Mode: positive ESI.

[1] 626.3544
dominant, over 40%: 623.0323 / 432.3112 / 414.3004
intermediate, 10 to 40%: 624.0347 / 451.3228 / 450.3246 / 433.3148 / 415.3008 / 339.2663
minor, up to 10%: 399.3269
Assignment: Likely formula C32H51NO11 ([M+H]+, ion C32H52NO11+). Elutes at 3.4 min.

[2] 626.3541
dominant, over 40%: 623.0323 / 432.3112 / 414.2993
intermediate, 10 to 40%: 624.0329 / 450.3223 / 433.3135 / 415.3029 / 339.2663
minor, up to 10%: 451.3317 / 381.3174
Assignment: Likely formula C32H51NO11 ([M+H]+, ion C32H52NO11+). Elutes at 3.4 min.

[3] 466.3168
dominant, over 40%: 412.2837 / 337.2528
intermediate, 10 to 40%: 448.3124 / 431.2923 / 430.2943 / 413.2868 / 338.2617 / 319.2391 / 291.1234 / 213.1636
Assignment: [M+H]+ of C26H43NO6; a weak lead is glycocholic acid, CC(CCC(=O)NCC(=O)O)C1CCC2C3C(O)CC4CC(O)CCC4(C)C3CC(O)C12C or something close to it. Class: Steroids and steroid derivatives. A better scan would help confirm this. Elutes at 3.4 min.
Fragment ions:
  213.1636 C16H21+
  337.2528 C24H33O+
  412.2837 C26H38NO3+
  430.2943 C26H40NO4+
Chance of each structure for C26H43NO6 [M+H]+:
  glycocholic acid, CC(CCC(=O)NCC(=O)O)C1CCC2C3C(O)CC4CC(O)CCC4(C)C3CC(O)C12C: 0.07
  CC(CCC(=O)NCC(=O)O)C1CCC2C3(O)CCC4CC(O)CCC4(C)C3CC(O)C12C: 0.05
  glycohyocholic acid, CC(CCC(=O)NCC(=O)O)C1CCC2C3C(O)C(O)C4CC(O)CCC4(C)C3CCC12C: 0.05
  CC(CCC(=O)NCC(=O)O)C1CCC2C3CC(O)C4(O)CC(O)CCC4(C)C3CCC12C: 0.03
  none of these: 0.80

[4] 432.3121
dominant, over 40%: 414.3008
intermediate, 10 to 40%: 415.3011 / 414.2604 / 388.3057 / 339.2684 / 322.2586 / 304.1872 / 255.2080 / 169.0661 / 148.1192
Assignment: Tentative composition C26H42NO4+. Much of the strong signal is not assigned to this ion. Elutes at 3.5 min.

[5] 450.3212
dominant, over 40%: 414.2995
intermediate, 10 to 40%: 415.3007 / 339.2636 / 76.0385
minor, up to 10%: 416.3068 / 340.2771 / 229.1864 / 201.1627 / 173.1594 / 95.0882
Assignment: Likely formula C26H43NO5 ([M+H]+, ion C26H44NO5+). Class: Steroids and steroid derivatives. A better scan would help confirm this. Elutes at 3.5 min.
Fragment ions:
  76.0385 C2H6NO2+
  201.1627 C15H21+
  414.2995 C26H40NO3+
Chance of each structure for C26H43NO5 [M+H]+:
  glycodeoxycholic acid, CC(CCC(=O)NCC(=O)O)C1CCC2C3CCC4CC(O)CCC4(C)C3CC(O)C12C: 0.30
  Glycohyodeoxycholic acid, CC(CCC(=O)NCC(=O)O)C1CCC2C3CC(O)C4CC(O)CCC4(C)C3CCC12C: 0.14
  none of these: 0.56

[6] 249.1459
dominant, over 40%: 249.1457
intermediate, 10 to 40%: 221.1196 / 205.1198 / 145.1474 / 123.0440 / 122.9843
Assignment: Tentative composition C13H22NaO3+. Elutes at 3.6 min.

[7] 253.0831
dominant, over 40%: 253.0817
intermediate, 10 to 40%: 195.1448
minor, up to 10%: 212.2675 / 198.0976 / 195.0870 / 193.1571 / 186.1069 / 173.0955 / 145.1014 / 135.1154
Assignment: The ion is C14H14NaO3+. This ion alone may not settle the call. Elutes at 3.6 min.

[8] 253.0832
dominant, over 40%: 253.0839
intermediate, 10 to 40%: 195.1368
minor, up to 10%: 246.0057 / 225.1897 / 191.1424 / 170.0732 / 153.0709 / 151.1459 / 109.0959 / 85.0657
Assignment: Tentative composition C14H14NaO3+. Elutes at 3.7 min.

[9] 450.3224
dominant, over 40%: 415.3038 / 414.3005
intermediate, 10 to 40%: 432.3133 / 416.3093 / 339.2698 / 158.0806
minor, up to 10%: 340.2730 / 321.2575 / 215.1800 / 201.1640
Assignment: [M+H]+ of C26H43NO5; probably glycodeoxycholic acid, CC(CCC(=O)NCC(=O)O)C1CCC2C3CCC4CC(O)CCC4(C)C3CC(O)C12C or a near isomer. Class: Steroids and steroid derivatives. A better scan would help confirm this. Elutes at 3.7 min.
Fragment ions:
  158.0806 C7H12NO3+
  201.1640 C15H21+
  321.2575 C24H33+
  414.3005 C26H40NO3+
Chance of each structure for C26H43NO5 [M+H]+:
  glycodeoxycholic acid, CC(CCC(=O)NCC(=O)O)C1CCC2C3CCC4CC(O)CCC4(C)C3CC(O)C12C: 0.41
  Glycoursodeoxycholic acid, CC(CCC(=O)NCC(=O)O)C1CCC2C3C(O)CC4CC(O)CCC4(C)C3CCC12C: 0.06
  Glycohyodeoxycholic acid, CC(CCC(=O)NCC(=O)O)C1CCC2C3CC(O)C4CC(O)CCC4(C)C3CCC12C: 0.04
  none of these: 0.49

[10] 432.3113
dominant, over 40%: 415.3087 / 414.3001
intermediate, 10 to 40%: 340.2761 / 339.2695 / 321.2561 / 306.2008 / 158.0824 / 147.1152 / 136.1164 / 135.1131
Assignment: The ion is C26H42NO4+. Elutes at 3.7 min.

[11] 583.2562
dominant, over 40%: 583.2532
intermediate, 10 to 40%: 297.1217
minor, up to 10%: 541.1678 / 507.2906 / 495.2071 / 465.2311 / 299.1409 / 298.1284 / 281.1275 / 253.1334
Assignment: Likely formula C33H34N4O6 ([M+H]+, ion C33H35N4O6+). Elutes at 3.7 min.
Fragment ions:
  253.1334 C16H17N2O+
  281.1275 C17H17N2O2+
  297.1217 C17H17N2O3+
  298.1284 C14H20NO6+
  583.2532 C33H35N4O6+ (precursor)
Chance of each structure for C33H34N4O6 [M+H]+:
  C=CC1=C(C)C(=O)NC1=Cc1[nH]c(Cc2[nH]c3c(c2CCC(=O)O)C(C)C2=C(C=C)C(=O)NC2=C3)c(CCC(=O)O)c1C: 0.12
  none of these: 0.88

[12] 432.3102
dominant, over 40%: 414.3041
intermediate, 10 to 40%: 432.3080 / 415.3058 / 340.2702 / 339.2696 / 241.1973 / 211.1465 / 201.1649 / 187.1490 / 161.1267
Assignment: The ion is C26H42NO4+. Elutes at 3.7 min.

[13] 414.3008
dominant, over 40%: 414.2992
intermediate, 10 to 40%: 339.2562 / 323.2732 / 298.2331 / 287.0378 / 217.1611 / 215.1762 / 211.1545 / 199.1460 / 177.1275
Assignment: Tentative composition C26H40NO3+. May be an in-source fragment. Elutes at 3.8 min.

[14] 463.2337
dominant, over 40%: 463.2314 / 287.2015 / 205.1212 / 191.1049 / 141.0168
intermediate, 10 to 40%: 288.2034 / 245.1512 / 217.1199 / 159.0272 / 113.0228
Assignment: Tentative composition C25H35O8+. A better scan would help confirm this. Elutes at 3.8 min.

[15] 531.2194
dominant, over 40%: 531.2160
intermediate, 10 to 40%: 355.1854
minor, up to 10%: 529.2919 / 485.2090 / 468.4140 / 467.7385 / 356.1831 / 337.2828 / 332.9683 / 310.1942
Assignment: Tentative composition C26H36NaO10+. Elutes at 3.8 min.

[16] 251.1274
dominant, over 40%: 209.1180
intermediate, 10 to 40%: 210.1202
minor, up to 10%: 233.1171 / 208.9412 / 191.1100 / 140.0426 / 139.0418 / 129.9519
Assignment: The ion is C14H19O4+. A better scan would help confirm this. Elutes at 3.8 min.

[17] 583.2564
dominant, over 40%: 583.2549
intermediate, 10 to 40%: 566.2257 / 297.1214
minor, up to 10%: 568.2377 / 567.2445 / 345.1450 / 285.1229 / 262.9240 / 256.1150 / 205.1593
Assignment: Tentative composition C33H35N4O6+. A better scan would help confirm this. Elutes at 4.0 min.
Fragment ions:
  256.1150 C10H16N4O4+•
  285.1229 C16H17N2O3+
  297.1214 C17H17N2O3+
  345.1450 C21H19N3O2+•
  566.2257 C33H32N3O6+
  583.2549 C33H35N4O6+ (precursor)

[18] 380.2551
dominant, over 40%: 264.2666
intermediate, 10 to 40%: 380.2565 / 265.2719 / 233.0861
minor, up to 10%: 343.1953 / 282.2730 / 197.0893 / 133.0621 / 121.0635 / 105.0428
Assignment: The ion is C18H39NO5P+. Elutes at 4.0 min.

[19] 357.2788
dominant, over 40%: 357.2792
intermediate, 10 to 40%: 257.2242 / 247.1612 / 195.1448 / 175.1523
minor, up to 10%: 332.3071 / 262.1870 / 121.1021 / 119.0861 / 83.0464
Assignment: Tentative composition C24H37O2+. A better scan would help confirm this. Elutes at 4.1 min.

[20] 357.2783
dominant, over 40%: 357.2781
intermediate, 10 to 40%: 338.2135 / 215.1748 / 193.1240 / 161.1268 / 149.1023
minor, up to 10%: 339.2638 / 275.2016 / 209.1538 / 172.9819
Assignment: The ion is C24H37O2+. A better scan would help confirm this. Elutes at 4.1 min.

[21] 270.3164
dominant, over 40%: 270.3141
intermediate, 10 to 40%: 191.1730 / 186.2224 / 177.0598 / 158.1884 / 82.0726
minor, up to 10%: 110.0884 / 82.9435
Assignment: The ion is C18H40N+. A better scan would help confirm this. Elutes at 4.1 min.

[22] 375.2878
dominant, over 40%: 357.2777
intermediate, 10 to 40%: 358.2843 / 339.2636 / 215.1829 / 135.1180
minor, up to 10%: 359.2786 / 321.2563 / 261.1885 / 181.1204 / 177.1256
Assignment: Tentative composition C24H39O3+. Class: Steroids and steroid derivatives. Elutes at 4.1 min.
Fragment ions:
  321.2563 C24H33+
  357.2777 C24H37O2+
  358.2843 C24H38O2+•

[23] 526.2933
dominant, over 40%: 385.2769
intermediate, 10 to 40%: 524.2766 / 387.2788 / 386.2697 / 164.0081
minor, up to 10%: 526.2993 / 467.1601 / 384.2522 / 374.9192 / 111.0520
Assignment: The ion is C27H45NO7P+. Elutes at 4.2 min.

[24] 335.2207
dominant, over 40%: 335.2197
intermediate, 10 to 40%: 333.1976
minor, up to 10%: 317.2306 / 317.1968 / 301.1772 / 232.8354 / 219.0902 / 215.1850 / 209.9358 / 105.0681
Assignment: Tentative composition C18H32NaO4+. A better scan would help confirm this. Elutes at 4.2 min.

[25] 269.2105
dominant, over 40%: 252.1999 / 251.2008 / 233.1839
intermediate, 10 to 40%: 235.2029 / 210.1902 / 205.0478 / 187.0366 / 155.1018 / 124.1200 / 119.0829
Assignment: Tentative composition C16H29O3+. Much of the strong signal is not assigned to this ion. Elutes at 4.3 min.

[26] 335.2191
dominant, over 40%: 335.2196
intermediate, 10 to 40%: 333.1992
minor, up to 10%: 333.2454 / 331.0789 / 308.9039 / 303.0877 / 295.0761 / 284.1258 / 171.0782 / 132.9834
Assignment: Tentative composition C18H32NaO4+. Elutes at 4.4 min.

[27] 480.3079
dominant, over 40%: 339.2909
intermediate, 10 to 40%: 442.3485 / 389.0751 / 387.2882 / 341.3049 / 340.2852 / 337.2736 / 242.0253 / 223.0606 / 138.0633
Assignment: Tentative composition C23H47NO7P+. Elutes at 4.4 min.

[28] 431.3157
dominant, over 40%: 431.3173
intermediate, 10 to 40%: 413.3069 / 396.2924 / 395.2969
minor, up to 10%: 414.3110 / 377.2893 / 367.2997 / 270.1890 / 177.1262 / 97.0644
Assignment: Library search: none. Formula: undetermined. Mass differences fit CH2O2 + H2O to 367.2997. Low-mass fragments fit 97.0644 C6H9O+. Elutes at 4.4 min.

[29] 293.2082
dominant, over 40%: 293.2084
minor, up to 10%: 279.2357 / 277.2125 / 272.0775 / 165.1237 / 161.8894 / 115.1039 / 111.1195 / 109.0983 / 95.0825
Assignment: Tentative composition C16H30NaO3+. Elutes at 4.4 min.

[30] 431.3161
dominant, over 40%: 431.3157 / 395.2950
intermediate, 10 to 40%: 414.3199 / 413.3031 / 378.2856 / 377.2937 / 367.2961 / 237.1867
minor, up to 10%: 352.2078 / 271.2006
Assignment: Tentative composition C27H43O4+. Elutes at 4.4 min.

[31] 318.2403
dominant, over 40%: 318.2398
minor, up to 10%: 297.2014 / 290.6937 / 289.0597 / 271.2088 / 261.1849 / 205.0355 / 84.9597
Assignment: The ion is C18H33NNaO2+. This ion alone may not settle the call. Elutes at 4.4 min.

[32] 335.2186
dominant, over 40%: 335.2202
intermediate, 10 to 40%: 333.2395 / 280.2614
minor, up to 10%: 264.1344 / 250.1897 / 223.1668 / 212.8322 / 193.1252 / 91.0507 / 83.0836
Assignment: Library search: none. Formula: undetermined. Elutes at 4.6 min.

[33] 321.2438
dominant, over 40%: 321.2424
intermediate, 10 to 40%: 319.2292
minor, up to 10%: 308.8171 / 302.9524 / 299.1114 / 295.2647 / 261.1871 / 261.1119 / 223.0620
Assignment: Tentative composition C20H33O3+. A better scan would help confirm this. Elutes at 4.6 min.

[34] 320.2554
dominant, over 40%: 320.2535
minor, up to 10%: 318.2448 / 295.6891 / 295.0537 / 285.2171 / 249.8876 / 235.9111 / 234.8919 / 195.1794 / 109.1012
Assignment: The ion is C18H35NNaO2+. This ion alone may not settle the call. Elutes at 4.6 min.

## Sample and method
Species: Homo sapiens
Mass spectrometer: maXis
Preparation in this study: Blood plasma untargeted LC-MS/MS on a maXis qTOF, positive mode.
Method: LC-MS/MS positive mode maXis
Clinical group: after antibiotics
Material: blood plasma
Time: 480 min after dosing
Treatment: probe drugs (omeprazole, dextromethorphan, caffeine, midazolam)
Project: INN - Drug Metabolism Blood
Accession: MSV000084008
